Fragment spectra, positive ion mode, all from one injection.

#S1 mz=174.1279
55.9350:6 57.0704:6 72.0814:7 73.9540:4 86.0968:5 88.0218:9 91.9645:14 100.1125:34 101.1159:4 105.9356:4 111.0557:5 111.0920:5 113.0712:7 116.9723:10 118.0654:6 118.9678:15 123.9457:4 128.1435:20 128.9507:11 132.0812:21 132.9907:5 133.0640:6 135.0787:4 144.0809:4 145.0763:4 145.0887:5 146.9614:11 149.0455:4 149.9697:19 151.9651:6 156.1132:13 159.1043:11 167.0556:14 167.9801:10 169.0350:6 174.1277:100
Ion C12H16N+, likely [M+H]+ of C12H15N; structure open. Observed at 14.4 min.

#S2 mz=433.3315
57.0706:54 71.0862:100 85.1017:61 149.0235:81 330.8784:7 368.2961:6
Ion C27H45O4+, likely [M+H]+ of C27H44O4; structure open. Likely class: Benzene and substituted derivatives. Observed at 14.5 min.
Assigned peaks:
- 149.0235: C8H5O3+
- 85.1017: C6H13+
- 71.0862: C5H11+
- 57.0706: C4H9+
Ranked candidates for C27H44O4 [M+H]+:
- CC(C)CCCCCCCOC(=O)c1ccccc1C(=O)OCCCCCCC(C)C (0.14)
- 2-O-decyl 1-O-nonyl benzene-1,2-dicarboxylate, CCCCCCCCCCOC(=O)c1ccccc1C(=O)OCCCCCCCCC (0.09)
- none of these (0.77)

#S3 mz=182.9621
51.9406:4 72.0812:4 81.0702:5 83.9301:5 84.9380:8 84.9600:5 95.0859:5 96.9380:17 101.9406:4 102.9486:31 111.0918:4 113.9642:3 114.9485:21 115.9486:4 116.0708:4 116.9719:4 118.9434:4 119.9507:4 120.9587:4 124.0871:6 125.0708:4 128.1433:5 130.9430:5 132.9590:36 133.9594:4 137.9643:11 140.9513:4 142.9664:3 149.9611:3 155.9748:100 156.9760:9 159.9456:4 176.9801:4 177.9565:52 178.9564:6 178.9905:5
Reads as inorganic or metal-containing ion. Observed at 14.5 min.

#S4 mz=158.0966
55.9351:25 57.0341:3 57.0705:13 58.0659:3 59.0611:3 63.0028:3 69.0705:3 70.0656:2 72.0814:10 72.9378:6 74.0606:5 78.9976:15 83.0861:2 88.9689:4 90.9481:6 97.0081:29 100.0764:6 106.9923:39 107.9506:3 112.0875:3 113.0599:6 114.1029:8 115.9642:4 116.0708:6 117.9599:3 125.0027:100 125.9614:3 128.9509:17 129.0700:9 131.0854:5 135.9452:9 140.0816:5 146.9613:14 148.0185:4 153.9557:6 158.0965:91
Ion formula C11H12N+; adduct and structure open. A better scan would help confirm this. Some main peaks are unassigned, so the spectrum may be mixed. Observed at 14.5 min.

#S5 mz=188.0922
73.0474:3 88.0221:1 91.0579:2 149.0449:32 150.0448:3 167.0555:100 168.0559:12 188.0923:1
Reads as siloxane background ion. Observed at 14.5 min.

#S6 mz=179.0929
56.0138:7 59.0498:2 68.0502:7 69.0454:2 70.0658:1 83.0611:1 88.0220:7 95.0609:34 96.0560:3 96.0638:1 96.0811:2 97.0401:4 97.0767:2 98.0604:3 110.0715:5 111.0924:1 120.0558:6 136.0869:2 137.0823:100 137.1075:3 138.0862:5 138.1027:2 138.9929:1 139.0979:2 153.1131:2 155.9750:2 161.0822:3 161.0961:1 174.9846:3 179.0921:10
Ion C8H11N4O+, likely [M+H]+ of C8H10N4O; structure open. Observed at 14.5 min.
Assigned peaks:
- 179.0921: C8H11N4O+ (precursor)
- 137.0823: C6H9N4+ (C2H2O lost)
- 120.0558: C6H6N3+ (C2H5NO lost)
- 110.0715: C5H8N3+ (C3H3NO lost)
- 95.0609: C5H7N2+ (C3H4N2O lost)
- 68.0502: C4H6N+
- 56.0138: C2H2NO+

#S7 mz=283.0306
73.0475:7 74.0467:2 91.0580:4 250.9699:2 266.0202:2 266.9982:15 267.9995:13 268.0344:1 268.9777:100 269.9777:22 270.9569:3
Reads as inorganic or metal-containing ion. Observed at 14.4 min.

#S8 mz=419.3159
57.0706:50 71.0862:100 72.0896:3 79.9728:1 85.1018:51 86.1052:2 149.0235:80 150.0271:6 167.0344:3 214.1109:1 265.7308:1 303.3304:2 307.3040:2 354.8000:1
Ion C26H43O4+, likely [M+H]+ of C26H42O4; structure open. Likely class: Benzene and substituted derivatives. Observed at 14.5 min.
Assigned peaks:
- 149.0235: C8H5O3+
- 85.1018: C6H13+
- 71.0862: C5H11+
- 57.0706: C4H9+
Ranked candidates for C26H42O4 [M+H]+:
- Diisononyl phthalate, CC(C)CCCCCCOC(=O)c1ccccc1C(=O)OCCCCCCC(C)C (0.30)
- Bis(3,5,5-trimethylhexyl) phthalate, CC(CCOC(=O)c1ccccc1C(=O)OCCC(C)CC(C)(C)C)CC(C)(C)C (0.05)
- bis(2,4-dimethylheptyl) benzene-1,2-dicarboxylate, CCCC(C)CC(C)COC(=O)c1ccccc1C(=O)OCC(C)CC(C)CCC (0.03)
- none of these (0.62)

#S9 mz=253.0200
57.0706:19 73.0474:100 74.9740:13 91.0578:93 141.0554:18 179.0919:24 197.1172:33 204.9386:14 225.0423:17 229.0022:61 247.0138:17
Reads as siloxane background ion. A better scan would help confirm this. Observed at 14.5 min.

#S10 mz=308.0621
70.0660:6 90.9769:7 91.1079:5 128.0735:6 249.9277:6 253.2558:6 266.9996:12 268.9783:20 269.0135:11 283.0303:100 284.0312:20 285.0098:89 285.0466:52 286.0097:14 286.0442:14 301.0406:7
Reads as metal adduct ion. Observed at 14.5 min.

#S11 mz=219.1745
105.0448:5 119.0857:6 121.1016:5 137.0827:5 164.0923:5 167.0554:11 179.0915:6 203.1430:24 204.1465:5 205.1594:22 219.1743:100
Ion C15H23O+, likely [M+H]+ of C15H22O; structure open. Observed at 14.5 min.
Assigned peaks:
- 219.1743: C15H23O+ (precursor)
- 205.1594: C14H21O+ (CH2 lost)
- 203.1430: C14H19O+ (CH4 lost)
- 121.1016: C9H13+ (C6H10O lost)
- 119.0857: C9H11+
Ranked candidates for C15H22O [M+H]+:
- Turmerone, CC(C)=CC(=O)CC(C)C1=CCC(C)=CC1 (0.18)
- none of these (0.82)

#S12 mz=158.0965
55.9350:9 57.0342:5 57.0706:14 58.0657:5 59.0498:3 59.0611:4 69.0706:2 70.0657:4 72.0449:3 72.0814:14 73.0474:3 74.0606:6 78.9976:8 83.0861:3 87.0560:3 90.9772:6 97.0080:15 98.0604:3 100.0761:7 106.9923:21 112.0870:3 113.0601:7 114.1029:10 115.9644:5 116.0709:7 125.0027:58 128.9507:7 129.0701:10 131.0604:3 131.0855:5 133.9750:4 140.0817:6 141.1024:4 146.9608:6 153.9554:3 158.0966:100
Small ions: 131.0855 C10H11+, 129.0701 C10H9+, 70.0657 C4H8N+. Observed at 14.4 min.

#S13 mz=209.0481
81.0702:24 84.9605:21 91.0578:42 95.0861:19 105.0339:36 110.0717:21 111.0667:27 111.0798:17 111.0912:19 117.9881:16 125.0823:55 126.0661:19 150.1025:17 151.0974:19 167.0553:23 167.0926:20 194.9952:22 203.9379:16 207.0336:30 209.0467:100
Reads as siloxane background ion. A better scan would help confirm this. Observed at 14.5 min.

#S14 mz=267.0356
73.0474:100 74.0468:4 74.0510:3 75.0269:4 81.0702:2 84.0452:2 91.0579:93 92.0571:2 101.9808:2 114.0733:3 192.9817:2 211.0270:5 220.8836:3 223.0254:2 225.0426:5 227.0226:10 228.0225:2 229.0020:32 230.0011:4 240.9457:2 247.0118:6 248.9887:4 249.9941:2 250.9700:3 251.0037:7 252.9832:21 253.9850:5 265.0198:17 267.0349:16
Reads as metal adduct ion. A better scan would help confirm this. Observed at 14.5 min.

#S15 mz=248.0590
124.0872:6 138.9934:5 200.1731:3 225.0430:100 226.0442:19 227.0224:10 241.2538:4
Reads as siloxane background ion. Observed at 14.4 min.

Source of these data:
Acquired on: Q Exactive HF
Preparation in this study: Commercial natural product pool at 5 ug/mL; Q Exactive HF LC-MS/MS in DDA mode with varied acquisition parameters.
Dose: 5 ug/mL
Material: commercial natural products pool
Method: DDA, isolation window setting 3
Data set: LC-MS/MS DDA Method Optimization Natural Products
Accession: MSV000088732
